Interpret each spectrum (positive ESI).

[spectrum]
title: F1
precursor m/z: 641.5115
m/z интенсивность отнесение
269.225 170 C20H29+
293.229 507
311.236 1375 C22H31O+
313.273 1830 C19H37O3+
339.293 277
385.273 483 C25H37O3+
531.396 137
575.495 357
623.487 417
641.511 10000 C41H69O5+ precursor
Result: Tentative composition C41H69O5+. RT 7.4 min.

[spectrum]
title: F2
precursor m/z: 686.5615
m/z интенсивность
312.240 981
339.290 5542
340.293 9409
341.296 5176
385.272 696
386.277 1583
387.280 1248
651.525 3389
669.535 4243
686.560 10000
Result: Losses from the precursor: NH3 to 669.535, H2O + NH3 to 651.525. RT 7.5 min.

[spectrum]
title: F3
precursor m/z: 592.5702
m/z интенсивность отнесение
250.250 414
262.253 5098 C18H32N+
264.269 946 C18H34N+
280.265 580 C18H34NO+
282.275 291
544.539 281
556.539 485
556.555 576
574.554 10000 C38H72NO2+ (H2O lost)
592.563 1798 C38H74NO3+ precursor
Result: A weak lead: Cer 38:2;O2, C38H73NO3, [M+H]+. (p = 0.59). RT 7.6 min.

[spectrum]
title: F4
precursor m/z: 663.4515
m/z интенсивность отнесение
339.287 2067
340.292 4839
341.295 5059
342.300 1936
495.266 4866 C30H40O4P+
551.326 4404 C34H48O4P+
607.389 5039 C38H56O4P+ (C4H8 lost)
628.528 2152
646.536 4519
663.450 10000 C42H64O4P+ precursor
Result: Tentatively Tris(2,4-di-tert-butylphenyl)phosphate, CC(C)(C)c1ccc(OP(=O)(Oc2ccc(C(C)(C)C)cc2C(C)(C)C)Oc2ccc(C(C)(C)C)cc2C(C)(C)C)c(C(C)(C)C)c1 or a related isomer (C42H63O4P, [M+H]+). (p = 0.59). RT 7.6 min.
Candidates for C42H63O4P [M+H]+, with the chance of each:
- 0.45 Tris(2,4-di-tert-butylphenyl)phosphate, CC(C)(C)c1ccc(OP(=O)(Oc2ccc(C(C)(C)C)cc2C(C)(C)C)Oc2ccc(C(C)(C)C)cc2C(C)(C)C)c(C(C)(C)C)c1
- 0.55 not listed

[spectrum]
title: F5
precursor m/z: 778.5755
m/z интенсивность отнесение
387.289 3315 C25H39O3+
389.302 219
392.293 1410 C20H43NO4P+
461.323 933
510.297 216 C27H45NO6P+
577.515 288
603.532 1328 C39H71O4+
637.554 1199
743.600 216
778.573 10000 C45H81NO7P+ precursor
Result: A weak lead: PE O-40:6, C45H80NO7P, [M+H]+. (p = 0.52). RT 7.6 min.

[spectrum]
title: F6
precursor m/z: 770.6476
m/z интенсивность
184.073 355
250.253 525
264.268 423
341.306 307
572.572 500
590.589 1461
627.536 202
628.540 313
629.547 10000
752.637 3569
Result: Composition C45H88NO8+; not identified further. RT 7.6 min.

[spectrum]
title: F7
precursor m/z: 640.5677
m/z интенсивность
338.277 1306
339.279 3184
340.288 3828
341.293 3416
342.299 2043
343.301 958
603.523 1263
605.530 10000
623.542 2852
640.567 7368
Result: Losses from the precursor: NH3 to 623.542, H2O + NH3 to 605.530. RT 7.7 min.

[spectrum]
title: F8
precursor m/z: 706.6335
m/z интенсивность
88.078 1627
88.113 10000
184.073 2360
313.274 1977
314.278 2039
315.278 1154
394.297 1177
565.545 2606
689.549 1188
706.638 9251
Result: Ranked ion formulas (unconfirmed): C44H84NO5+ 0.73. If C44H84NO5+: fragment formulas: 394.297 C23H40NO4+, 313.274 C19H37O3+. RT 7.7 min.

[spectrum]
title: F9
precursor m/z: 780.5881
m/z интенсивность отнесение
294.316 226
307.300 287 C21H39O+
389.305 7134 C25H41O3+
392.293 3665
466.329 145
512.312 639 C27H47NO6P+
601.520 328 C39H69O4+
639.571 2590 C43H75O3+
762.577 309 C45H81NO6P+ (H2O lost)
780.588 10000 C45H83NO7P+ precursor
Result: A weak lead: PE O-40:5, C45H82NO7P, [M+H]+. (p = 0.52). RT 7.7 min.

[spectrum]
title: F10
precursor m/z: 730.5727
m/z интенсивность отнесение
184.073 175
294.314 179
307.299 236 C21H39O+
339.290 4822 C21H39O3+
367.322 340 C23H43O3+
392.292 2517 C20H43NO4P+
462.298 379 C23H45NO6P+
589.553 1880 C39H73O3+
712.556 189
730.574 10000 C41H81NO7P+ precursor
Result: A weak lead: PE O-36:2, C41H80NO7P, [M+H]+. (p = 0.55). RT 7.8 min.

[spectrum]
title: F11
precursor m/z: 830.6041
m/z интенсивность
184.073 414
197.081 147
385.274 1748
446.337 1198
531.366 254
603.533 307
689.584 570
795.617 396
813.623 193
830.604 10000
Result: Losses from the precursor: C2H8NO4P to 689.584. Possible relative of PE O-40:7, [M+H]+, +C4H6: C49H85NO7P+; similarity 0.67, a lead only. RT 7.8 min.

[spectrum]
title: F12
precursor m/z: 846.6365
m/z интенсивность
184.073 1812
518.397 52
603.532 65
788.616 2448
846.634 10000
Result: Tentative composition C50H89NO7P+. A better scan would help confirm this. RT 7.9 min.

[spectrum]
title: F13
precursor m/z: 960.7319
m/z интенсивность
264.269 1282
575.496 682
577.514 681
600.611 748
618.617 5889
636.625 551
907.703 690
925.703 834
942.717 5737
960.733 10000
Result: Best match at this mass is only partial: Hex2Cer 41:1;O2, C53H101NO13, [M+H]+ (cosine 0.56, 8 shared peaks). RT 7.9 min.

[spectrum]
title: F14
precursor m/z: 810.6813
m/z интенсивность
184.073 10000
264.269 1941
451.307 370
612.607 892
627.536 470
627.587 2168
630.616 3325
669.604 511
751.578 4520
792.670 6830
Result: Losses from the precursor: H2O to 792.670, C6H12O6 to 630.616. RT 7.9 min.

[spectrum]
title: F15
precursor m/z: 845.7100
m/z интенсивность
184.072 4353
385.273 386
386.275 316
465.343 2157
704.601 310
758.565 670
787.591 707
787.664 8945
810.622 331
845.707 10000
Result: Tentative composition C48H98N2O7P+. RT 8.0 min.

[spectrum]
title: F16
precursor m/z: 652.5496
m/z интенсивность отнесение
263.235 482
353.273 687 C24H35NO+•
355.284 3318 C21H39O4+
379.282 5503 C23H39O4+
381.299 2062 C23H41O4+
407.313 424
547.469 593
575.502 3591 C37H67O4+ (C2H7NO2 lost)
603.531 459
652.548 10000 C39H74NO6+ precursor
Result: Tentative composition C39H74NO6+. RT 8.0 min.

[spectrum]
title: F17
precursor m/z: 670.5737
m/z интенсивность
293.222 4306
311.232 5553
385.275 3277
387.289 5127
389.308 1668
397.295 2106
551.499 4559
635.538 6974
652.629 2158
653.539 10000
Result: Tentative composition C43H76NO4+. A better scan would help confirm this. RT 8.0 min.

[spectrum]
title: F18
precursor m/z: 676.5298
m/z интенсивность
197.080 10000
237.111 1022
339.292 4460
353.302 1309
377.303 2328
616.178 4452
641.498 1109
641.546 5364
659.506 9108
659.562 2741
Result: Losses from the precursor: NH3 to 659.506. RT 8.0 min.

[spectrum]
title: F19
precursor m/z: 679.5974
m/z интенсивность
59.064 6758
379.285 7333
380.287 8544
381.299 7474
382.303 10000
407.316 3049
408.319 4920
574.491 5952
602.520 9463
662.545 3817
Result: Composition C41H79N2O5+; not identified further. This ion alone may not settle the call. RT 8.1 min.

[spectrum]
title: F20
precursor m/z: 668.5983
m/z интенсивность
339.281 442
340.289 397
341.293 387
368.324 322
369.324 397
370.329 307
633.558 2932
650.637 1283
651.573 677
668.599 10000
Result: A weak lead: Cer 42:3;O2, C42H79NO3, [M+Na]+. This ion alone may not settle the call. (p = 0.65). RT 8.1 min.

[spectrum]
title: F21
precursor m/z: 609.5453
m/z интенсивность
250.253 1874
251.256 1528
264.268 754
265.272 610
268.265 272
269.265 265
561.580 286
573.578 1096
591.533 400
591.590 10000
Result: Tentative composition C38H73O5+. Some main peaks are unassigned, so the spectrum may be mixed. RT 8.2 min.

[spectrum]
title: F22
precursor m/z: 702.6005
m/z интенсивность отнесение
339.289 1688
341.295 967
353.294 1149
355.310 1316
381.297 2095 C21H42NaO4+
667.562 7168
667.598 870
684.573 1142
685.583 8164
702.600 10000 C42H81NNaO5+ precursor
Result: Composition C42H81NNaO5+; not identified further. This ion alone may not settle the call. (p = 0.92). RT 8.2 min.

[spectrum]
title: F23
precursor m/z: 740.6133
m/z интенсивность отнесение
339.289 3127 C21H39O3+
367.301 556 C26H39O+
441.335 1311 C29H45O3+
467.369 416
577.519 1647 C37H69O4+
599.504 2269 C39H67O4+
610.541 406 C37H72NO5+
705.575 2803
723.592 3748 C47H79O5+ (NH3 lost)
740.617 10000 C47H82NO5+ precursor
Result: Likely formula C47H78O5 ([M+NH4]+, ion C47H82NO5+). (p = 0.86). RT 8.2 min.

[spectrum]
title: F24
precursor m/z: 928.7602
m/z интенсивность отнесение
577.518 2543 C37H69O4+
599.504 3137 C39H67O4+
601.520 1232 C39H69O4+
613.481 4812 C39H65O5+
615.503 2204
637.447 1073
769.599 4949 C48H81O7+
875.712 3185 C57H95O6+ (2 H2O + NH3 lost)
893.718 10000 C57H97O7+ (H2O + NH3 lost)
911.715 5005
Result: Tentative composition C57H102NO8+. RT 8.2 min.

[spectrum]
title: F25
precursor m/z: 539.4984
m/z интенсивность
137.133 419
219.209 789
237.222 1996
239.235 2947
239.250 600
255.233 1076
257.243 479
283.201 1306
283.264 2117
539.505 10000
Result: Low-mass fragments fit 137.133 C10H17+. RT 8.2 min.

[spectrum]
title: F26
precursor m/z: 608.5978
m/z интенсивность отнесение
236.237 1556 C16H30N+
238.251 214
250.253 2959 C17H32N+
254.247 284
264.268 533 C18H34N+
268.262 357
572.576 1022 C39H74NO+ (2 H2O lost)
590.586 10000 C39H76NO2+ (H2O lost)
608.599 2224 C39H78NO3+ precursor
Result: A weak lead: Cer 39:1;O2, C39H77NO3, [M+H]+. (p = 0.62). RT 8.2 min.

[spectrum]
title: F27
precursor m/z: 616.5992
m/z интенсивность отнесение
238.252 284 C16H32N+
250.253 2273 C17H32N+
262.256 400
264.269 529 C18H34N+
268.267 285
498.141 179
557.157 571
581.546 215
598.597 687
616.599 10000 C41H78NO2+ precursor
Result: A weak lead: Cer 41:2;O2, C41H79NO3, [M+H-H2O]+. A better scan would help confirm this. (p = 0.58). RT 8.2 min.

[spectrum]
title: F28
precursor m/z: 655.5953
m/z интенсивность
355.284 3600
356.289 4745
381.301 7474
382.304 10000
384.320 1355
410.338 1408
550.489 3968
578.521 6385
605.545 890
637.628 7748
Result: Tentative composition C39H79N2O5+. This ion alone may not settle the call. RT 8.4 min.

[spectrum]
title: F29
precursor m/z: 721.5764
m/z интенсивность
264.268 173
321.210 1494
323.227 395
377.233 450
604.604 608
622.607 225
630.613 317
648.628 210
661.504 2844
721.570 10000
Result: Composition C45H78NaO5+; not identified further. This ion alone may not settle the call. RT 8.4 min.

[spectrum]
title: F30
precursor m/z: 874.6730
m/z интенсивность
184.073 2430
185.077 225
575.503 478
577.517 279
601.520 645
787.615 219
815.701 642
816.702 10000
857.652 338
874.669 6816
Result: Tentative composition C52H93NO7P+. RT 8.5 min.

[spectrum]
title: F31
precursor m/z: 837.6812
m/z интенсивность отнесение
654.615 1219
778.607 2388 C44H86NNaO6P+ (C3H9N lost)
837.679 10000 C47H95N2NaO6P+ precursor
Result: [M+Na]+ of SM 42:1;O2, C47H95N2O6P. (p = 0.94). RT 8.6 min.

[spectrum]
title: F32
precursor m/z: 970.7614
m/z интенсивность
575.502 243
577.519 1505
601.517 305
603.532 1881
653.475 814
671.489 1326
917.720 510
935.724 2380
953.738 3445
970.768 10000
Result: Losses from the precursor: NH3 to 953.738, H2O + NH3 to 935.724. RT 8.6 min.

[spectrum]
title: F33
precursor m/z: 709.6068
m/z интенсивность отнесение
59.063 1030
74.099 1116
264.270 1497 C18H34N+
551.490 364
577.511 372 C39H65N2O+
600.607 640 C41H78NO+
618.620 7745 C41H80NO2+ (CHNO4 lost)
636.624 1736
674.598 460
709.609 10000 C42H81N2O6+ precursor
Result: Tentative composition C42H81N2O6+. This ion alone may not settle the call. (p = 0.89). RT 8.6 min.

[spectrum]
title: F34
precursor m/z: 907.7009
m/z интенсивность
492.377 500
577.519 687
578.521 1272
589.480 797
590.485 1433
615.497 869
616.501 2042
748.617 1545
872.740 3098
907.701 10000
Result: Composition C55H96NaO8+; not identified further. Class: Glycerolipids. This ion alone may not settle the call. (p = 0.97). RT 8.7 min.

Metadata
Organism or sample type: Mus musculus
Study design: Mice fed a 5% ethanol diet for 10 days were injected with adenovirus expressing shRNA against Bmal1 or a control shRNA (Lacz) to test how Bmal1 knockdown affects liver metabolism. Liver tissue from each group was pooled. Pooled plasma, lipid standards and pooled experiment samples served as QC and standards.
Treatment: 5% ethanol diet, 10 days
Method: positive mode
Material: liver tissue (pooled)
Genotype: Bmal1 knockdown (shBmal1 adenovirus)
Data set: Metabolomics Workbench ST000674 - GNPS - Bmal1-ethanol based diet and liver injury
